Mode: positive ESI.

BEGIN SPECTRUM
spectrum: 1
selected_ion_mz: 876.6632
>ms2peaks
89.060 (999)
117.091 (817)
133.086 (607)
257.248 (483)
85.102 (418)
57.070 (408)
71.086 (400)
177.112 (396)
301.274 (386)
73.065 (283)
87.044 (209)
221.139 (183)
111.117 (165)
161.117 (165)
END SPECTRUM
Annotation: Tentative composition C44H94NO15+. The call may need more than this one scan. (p = 0.61). Collision energy 20.
Possible structures for C44H90O15 [M+NH4]+ (probability): CCCCCCCCCCCCCCCCOCCOCCOCCOCCOCCOCCOCCOCCOCCOCCOCCOCCOCCOCCO: 15% | other: 85%
Fragment ions: 57.070 C4H9+ | 71.086 C5H11+ | 73.065 C4H9O+ | 85.102 C6H13+ | 87.044 C4H7O2+ | 89.060 C4H9O2+ | 111.117 C8H15+ | 117.091 C6H13O2+ | 133.086 C6H13O3+ | 161.117 C8H17O3+ | 177.112 C8H17O4+ | 221.139 C10H21O5+ | 257.248 C16H33O2+ | 301.274 C18H37O3+

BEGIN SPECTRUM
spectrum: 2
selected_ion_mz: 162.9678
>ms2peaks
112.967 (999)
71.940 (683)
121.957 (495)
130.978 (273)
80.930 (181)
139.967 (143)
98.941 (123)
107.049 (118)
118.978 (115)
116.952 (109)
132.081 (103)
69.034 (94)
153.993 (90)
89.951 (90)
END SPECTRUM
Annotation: Reads as inorganic or metal-containing ion. (p = 0.80). Collision energy 25.

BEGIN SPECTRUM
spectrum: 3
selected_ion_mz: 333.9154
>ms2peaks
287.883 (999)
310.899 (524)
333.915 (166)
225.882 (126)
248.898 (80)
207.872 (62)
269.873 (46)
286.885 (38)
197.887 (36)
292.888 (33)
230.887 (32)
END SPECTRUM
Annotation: Reads as inorganic or metal-containing ion. (p = 0.80). Collision energy 25.

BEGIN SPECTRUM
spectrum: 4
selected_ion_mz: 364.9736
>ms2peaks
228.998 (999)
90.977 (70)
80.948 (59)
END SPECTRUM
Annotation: Formula candidates: C10H6FN2O10S+, score 0.33. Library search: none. Collision energy 25.

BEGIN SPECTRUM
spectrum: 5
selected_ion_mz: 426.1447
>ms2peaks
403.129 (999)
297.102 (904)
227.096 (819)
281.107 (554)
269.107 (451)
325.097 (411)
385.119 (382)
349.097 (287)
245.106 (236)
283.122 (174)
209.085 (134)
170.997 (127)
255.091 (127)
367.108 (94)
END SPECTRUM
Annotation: Reads as metal adduct ion. (p = 0.62). Collision energy 25.

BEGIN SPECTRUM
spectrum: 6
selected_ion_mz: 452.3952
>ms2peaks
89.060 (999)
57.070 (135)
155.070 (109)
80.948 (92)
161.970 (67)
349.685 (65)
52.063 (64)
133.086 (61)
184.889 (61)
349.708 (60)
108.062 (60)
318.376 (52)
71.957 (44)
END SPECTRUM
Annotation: Tentatively CCCCCCCCCCCCCCOCCOCCOCCOCCOCCO or a related isomer (C24H50O6, [M+NH4]+). A better scan would help confirm this. (p = 0.52). Collision energy 60.
Possible structures for C24H50O6 [M+NH4]+ (probability): CCCCCCCCCCCCCCOCCOCCOCCOCCOCCO: 52% | other: 48%
Fragment ions: 57.070 C4H9+ | 155.070 C8H11O3+

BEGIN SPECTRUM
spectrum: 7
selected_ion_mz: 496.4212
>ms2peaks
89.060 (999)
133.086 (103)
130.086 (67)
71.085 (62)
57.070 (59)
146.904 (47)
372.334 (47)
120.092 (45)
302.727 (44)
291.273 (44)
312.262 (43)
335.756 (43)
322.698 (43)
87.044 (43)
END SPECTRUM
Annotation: Composition C26H58NO7+; not identified further. A better scan would help confirm this. (p = 0.93). Collision energy 60.
Possible structures for C26H54O7 [M+NH4]+ (probability): 3,6,9,12,15,18-Hexaoxadotriacontan-1-ol, CCCCCCCCCCCCCCOCCOCCOCCOCCOCCOCCO: 28% | other: 72%
Fragment ions: 57.070 C4H9+ | 71.085 C5H11+ | 87.044 C4H7O2+

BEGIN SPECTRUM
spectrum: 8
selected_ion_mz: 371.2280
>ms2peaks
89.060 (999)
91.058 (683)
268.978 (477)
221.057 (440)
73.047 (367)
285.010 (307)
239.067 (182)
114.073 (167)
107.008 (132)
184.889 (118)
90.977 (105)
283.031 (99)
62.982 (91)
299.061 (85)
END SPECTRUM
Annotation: Composition C16H35O9+; not identified further. A better scan would help confirm this. Some main peaks are unassigned, so the spectrum may be mixed. Collision energy 50.

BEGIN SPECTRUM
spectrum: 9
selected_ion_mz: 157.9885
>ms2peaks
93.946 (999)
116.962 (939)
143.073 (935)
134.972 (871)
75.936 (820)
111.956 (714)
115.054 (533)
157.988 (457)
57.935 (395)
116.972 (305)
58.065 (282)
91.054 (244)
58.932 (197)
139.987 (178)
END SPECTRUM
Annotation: Reads as inorganic or metal-containing ion. (p = 0.80). Collision energy 50.

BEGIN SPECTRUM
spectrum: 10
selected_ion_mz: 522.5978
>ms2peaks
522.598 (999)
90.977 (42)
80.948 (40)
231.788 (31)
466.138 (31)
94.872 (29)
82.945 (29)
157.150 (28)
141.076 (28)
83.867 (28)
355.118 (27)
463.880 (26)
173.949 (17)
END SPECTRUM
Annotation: Tentative composition C36H76N+. Collision energy 40.

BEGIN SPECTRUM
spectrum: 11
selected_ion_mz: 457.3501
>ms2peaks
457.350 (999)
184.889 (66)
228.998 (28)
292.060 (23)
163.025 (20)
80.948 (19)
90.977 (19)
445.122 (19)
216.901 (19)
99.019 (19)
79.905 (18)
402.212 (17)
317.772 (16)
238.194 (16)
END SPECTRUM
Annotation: Tentative composition C24H50NaO6+. This ion alone may not settle the call. Collision energy 40.

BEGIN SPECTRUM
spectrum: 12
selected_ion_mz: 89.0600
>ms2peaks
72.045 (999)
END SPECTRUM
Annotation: Tentative composition C4H9O2+. Possibly formed in the source. Some main peaks are unassigned, so the spectrum may be mixed. Collision energy 30.

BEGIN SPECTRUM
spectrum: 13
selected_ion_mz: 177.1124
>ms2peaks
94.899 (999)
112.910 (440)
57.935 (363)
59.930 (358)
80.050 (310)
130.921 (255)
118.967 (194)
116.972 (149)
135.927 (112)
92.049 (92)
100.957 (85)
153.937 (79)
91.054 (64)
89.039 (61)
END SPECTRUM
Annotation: Composition C8H17O4+; not identified further. A better scan would help confirm this. Some main peaks are unassigned, so the spectrum may be mixed. Collision energy 60.

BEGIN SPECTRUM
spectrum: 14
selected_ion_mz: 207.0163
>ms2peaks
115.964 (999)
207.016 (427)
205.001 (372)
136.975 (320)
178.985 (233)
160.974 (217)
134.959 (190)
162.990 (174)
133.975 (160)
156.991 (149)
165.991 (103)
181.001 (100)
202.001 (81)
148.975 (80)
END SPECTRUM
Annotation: Reads as inorganic or metal-containing ion. (p = 0.80). Collision energy 20.

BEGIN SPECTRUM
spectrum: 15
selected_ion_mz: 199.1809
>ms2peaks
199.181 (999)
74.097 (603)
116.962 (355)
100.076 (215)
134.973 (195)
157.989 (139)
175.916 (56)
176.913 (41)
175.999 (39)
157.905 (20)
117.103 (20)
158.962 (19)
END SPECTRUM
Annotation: Tentative composition C11H23N2O+. The call may need more than this one scan. (p = 0.84). Collision energy 15.
Possible structures for C11H22N2O [M+H]+ (probability): 3-cyclohexyl-1,1-diethylurea, CCN(CC)C(=O)NC1CCCCC1: 25% | 3-(cyclopentylmethyl)-1,1-diethylurea, CCN(CC)C(=O)NCC1CCCC1: 3% | other: 72%
Fragment ions: 74.097 C4H12N+ | 100.076 C5H10NO+ (C6H13N lost) | 199.181 precursor

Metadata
Species named by the depositors: Homo sapiens
Study: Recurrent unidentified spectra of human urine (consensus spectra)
